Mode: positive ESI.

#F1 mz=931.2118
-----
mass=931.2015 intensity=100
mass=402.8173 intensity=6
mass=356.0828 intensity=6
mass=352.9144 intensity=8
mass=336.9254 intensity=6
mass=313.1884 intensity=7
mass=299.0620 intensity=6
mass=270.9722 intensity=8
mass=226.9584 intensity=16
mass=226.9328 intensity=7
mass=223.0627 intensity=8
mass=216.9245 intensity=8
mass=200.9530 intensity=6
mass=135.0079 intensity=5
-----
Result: Likely siloxane background ion. This scan alone may not settle the call. (p = 0.85). It comes off at 537 s.

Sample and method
Source given for the study: animalia
MS platform: maXis
Preparation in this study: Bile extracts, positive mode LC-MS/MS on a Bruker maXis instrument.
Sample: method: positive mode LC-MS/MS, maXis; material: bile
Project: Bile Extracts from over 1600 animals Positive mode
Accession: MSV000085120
